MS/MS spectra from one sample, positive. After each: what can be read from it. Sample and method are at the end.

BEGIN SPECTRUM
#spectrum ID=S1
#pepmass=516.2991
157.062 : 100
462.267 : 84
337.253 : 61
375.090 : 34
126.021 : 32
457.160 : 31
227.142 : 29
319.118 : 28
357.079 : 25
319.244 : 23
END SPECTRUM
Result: The ion is C26H46NO7S+. Elutes at 5.2 min.

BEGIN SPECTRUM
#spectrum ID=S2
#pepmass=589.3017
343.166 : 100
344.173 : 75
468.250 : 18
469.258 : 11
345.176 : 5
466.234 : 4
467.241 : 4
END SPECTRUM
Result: [M+H]+ of C33H40N4O6; best candidate, uncertain: C=CC1=C(C)C(CC2=NC(=Cc3[nH]c(CC4NC(=O)C(C)=C4CC)c(C)c3CCC(=O)O)C(CCC(=O)O)=C2C)NC1=O. Likely class: Tetrapyrroles and derivatives. (p = 0.55). Elutes at 4.8 min.
Peak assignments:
- 343.166 C19H23N2O4+
- 468.250 C26H34N3O5+ loss of C7H7NO
Ranked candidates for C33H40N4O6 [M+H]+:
- C=CC1=C(C)C(CC2=NC(=Cc3[nH]c(CC4NC(=O)C(C)=C4CC)c(C)c3CCC(=O)O)C(CCC(=O)O)=C2C)NC1=O 0.55
- none of these 0.45

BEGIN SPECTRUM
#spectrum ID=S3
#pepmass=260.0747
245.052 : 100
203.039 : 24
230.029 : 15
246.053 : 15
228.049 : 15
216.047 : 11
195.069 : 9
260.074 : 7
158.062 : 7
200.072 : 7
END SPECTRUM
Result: C14H14NO2S+; most likely C14H13NO2S as [M+H]+. No structure assigned. (p = 0.86). Elutes at 6.5 min.
Peak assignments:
- 200.072 C12H10NO2+ loss of C2H4S
- 216.047 C12H10NOS+ loss of C2H4O
- 228.049 C13H10NOS+ loss of CH4O
- 230.029 C12H8NO2S+ loss of C2H6
- 260.074 C14H14NO2S+ (precursor)

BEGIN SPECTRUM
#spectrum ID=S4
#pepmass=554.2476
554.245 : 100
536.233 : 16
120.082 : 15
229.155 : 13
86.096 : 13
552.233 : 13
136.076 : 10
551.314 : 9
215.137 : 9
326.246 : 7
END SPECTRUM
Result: By mass alone: 120.082 C8H10N+, 86.096 C5H12N+. Formula candidates: C27H37N3NaO8+ (score 0.11, explains 87%). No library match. Elutes at 4.8 min.

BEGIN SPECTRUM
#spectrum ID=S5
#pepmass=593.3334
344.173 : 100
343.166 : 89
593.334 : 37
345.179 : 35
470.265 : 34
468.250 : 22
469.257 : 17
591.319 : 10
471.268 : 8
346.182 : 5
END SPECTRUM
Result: C33H45N4O6+; most likely C33H44N4O6 as [M+H]+. No structure assigned. Likely class: Tetrapyrroles and derivatives. (p = 0.88). Elutes at 4.8 min.
Peak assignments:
- 343.166 C19H23N2O4+
- 468.250 C26H34N3O5+ loss of C7H11NO
- 469.257 C28H37O6+ loss of C5H8N4
- 470.265 C26H36N3O5+ loss of C7H9NO
- 593.334 C33H45N4O6+ (precursor)
Ranked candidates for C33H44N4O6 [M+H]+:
- CCC1=C(C)C(=O)NC1CC1=NC(=Cc2[nH]c(CC3NC(=O)C(CC)C3C)c(C)c2CCC(=O)O)C(CCC(=O)O)=C1C (in silico) 0.12
- CCC=C(C)C(Cc1[nH]c(C=C2N=C(CC3NC(=O)C(C)=C3CC)C(C)=C2CCC(=O)O)c(CCC(=O)O)c1C)NC=O 0.04
- none of these 0.84

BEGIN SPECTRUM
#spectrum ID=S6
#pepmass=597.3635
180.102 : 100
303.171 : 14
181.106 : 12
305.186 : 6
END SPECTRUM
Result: [M+H]+ of C33H48N4O6; best candidate, uncertain: Stercobilinogen, CCC1C(=O)NC(Cc2[nH]c(Cc3[nH]c(CC4NC(=O)C(C)C4CC)c(C)c3CCC(=O)O)c(CCC(=O)O)c2C)C1C. This scan alone may not settle the call. (p = 0.67). Elutes at 6.1 min.
Peak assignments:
- 180.102 C10H14NO2+
- 303.171 C17H23N2O3+
- 305.186 C17H25N2O3+
Ranked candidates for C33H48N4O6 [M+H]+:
- Stercobilinogen, CCC1C(=O)NC(Cc2[nH]c(Cc3[nH]c(CC4NC(=O)C(C)C4CC)c(C)c3CCC(=O)O)c(CCC(=O)O)c2C)C1C 0.67
- none of these 0.33

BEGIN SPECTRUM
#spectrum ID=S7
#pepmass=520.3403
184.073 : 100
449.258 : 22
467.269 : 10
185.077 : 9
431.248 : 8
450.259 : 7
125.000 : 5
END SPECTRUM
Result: C26H51NO7P+; most likely C26H50NO7P as [M+H]+. No structure assigned. (p = 0.91). Elutes at 6.7 min.
Peak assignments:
- 125.000 C2H6O4P+
- 184.073 C5H15NO4P+

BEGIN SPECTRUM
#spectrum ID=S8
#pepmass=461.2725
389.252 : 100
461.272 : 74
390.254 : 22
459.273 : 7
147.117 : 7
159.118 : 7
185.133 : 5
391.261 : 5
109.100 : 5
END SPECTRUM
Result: [M+Na]+ of C21H42O9; a weak lead is CCCCCCOCCOCCOCCOCCOCCOCCOCCC(=O)O or something close to it. Likely class: Carboxylic acids and derivatives. (p = 0.50). Elutes at 5.3 min.
Peak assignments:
- 147.117 C11H15+
- 159.118 C12H15+
- 185.133 C14H17+
- 461.272 C21H42NaO9+ (precursor)
Ranked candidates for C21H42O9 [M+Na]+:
- CCCCCCOCCOCCOCCOCCOCCOCCOCCC(=O)O 0.38
- CC(O)COC(C)COC(C)COC(C)COC(C)COC(C)COCCC(=O)O 0.17
- CC(O)COC(C)COC(C)COC(C)COC(C)COC(C)COC(C)C(=O)O (in silico) 0.03
- none of these 0.42

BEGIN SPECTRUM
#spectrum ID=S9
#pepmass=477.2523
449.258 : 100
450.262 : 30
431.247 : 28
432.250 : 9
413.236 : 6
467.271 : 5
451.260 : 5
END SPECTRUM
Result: Precursor loses CO to 449.258, CH2O2 to 431.247. Formula candidates: C26H37O8+ (score 0.18, explains 70%). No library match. Elutes at 6.0 min.

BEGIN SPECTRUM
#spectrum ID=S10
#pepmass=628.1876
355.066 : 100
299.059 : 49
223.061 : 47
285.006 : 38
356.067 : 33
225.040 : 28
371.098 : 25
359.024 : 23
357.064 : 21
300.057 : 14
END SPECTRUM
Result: Likely siloxane background ion. (p = 0.95). Elutes at 9.4 min.

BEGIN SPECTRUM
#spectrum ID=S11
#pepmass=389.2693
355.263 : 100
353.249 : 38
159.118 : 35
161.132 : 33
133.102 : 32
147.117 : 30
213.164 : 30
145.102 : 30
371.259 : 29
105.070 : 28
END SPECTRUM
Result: The ion is C24H37O4+. (p = 0.99). Elutes at 5.8 min.
Peak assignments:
- 105.070 C8H9+
- 133.102 C10H13+
- 145.102 C11H13+
- 147.117 C11H15+
- 159.118 C12H15+
- 161.132 C12H17+
- 213.164 C16H21+ loss of C8H16O4
- 353.249 C24H33O2+ loss of 2 H2O
- 371.259 C24H35O3+ loss of H2O

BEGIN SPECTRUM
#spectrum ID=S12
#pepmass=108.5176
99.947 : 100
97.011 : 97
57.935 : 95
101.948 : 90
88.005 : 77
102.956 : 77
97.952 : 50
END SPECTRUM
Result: Likely inorganic or metal-containing ion. This scan alone may not settle the call. (p = 0.77). Elutes at 12.3 min.

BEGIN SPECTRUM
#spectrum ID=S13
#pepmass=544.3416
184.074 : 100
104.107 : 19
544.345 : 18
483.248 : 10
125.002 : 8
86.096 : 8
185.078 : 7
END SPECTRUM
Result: Likely the lipid LPC 20:4 (C28H50NO7P, [M+H]+). (p = 0.88). Elutes at 6.9 min.
Peak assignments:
- 86.096 C5H12N+
- 104.107 C5H14NO+
- 544.345 C28H51NO7P+ (precursor)

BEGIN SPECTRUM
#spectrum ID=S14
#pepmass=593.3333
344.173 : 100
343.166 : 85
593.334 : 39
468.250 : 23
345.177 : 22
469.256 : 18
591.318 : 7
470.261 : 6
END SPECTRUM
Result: C33H45N4O6+; most likely C33H44N4O6 as [M+H]+. No structure assigned. Likely class: Tetrapyrroles and derivatives. (p = 0.88). Elutes at 4.8 min.
Peak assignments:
- 343.166 C19H23N2O4+
- 469.256 C28H37O6+ loss of C5H8N4
- 593.334 C33H45N4O6+ (precursor)
Ranked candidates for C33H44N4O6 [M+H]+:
- CCC1=C(C)C(=O)NC1CC1=NC(=Cc2[nH]c(CC3NC(=O)C(CC)C3C)c(C)c2CCC(=O)O)C(CCC(=O)O)=C1C (in silico) 0.12
- CCC=C(C)C(Cc1[nH]c(C=C2N=C(CC3NC(=O)C(C)=C3CC)C(C)=C2CCC(=O)O)c(CCC(=O)O)c1C)NC=O 0.04
- none of these 0.84

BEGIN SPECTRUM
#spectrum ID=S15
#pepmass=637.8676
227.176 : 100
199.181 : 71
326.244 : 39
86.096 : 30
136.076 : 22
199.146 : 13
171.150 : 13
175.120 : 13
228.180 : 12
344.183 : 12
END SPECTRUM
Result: By mass alone: 86.096 C5H12N+. No formula scored well. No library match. Elutes at 4.6 min.

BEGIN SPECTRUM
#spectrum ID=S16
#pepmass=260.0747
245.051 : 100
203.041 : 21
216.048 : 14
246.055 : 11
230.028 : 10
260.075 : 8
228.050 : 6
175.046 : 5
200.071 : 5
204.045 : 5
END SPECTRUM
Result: C14H14NO2S+; most likely C14H13NO2S as [M+H]+. No structure assigned. (p = 0.88). Elutes at 6.5 min.
Peak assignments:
- 200.071 C12H10NO2+ loss of C2H4S
- 216.048 C12H10NOS+ loss of C2H4O
- 228.050 C13H10NOS+ loss of CH4O
- 230.028 C12H8NO2S+ loss of C2H6
- 260.075 C14H14NO2S+ (precursor)

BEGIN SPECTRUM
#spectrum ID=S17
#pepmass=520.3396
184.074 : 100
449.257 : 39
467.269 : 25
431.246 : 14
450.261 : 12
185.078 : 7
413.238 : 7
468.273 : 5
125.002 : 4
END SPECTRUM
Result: C26H51NO7P+; most likely C26H50NO7P as [M+H]+. No structure assigned. Likely class: Glycerophospholipids. (p = 0.94). Elutes at 6.8 min.
Peak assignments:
- 125.002 C2H6O4P+
- 184.074 C5H15NO4P+

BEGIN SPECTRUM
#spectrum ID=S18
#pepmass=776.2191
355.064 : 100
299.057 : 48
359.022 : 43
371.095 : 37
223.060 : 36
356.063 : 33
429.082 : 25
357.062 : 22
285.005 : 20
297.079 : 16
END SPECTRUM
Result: Likely siloxane background ion. (p = 0.95). Elutes at 10.3 min.

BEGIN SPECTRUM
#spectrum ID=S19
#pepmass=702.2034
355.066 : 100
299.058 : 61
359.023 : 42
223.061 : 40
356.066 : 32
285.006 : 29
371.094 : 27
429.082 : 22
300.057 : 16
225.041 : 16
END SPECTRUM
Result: Likely siloxane background ion. (p = 0.95). Elutes at 9.9 min.

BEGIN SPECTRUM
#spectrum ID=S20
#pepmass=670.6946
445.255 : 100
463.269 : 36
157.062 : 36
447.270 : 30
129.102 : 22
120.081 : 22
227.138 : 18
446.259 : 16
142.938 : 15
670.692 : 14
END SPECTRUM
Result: By mass alone: 120.081 C8H10N+. No formula scored well. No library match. Elutes at 5.0 min.

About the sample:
Sample origin: Rattus norvegicus
Acquired on: impact
Run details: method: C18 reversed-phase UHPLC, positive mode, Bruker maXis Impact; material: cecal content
Tags: GNPS, Metabolomics
Accession: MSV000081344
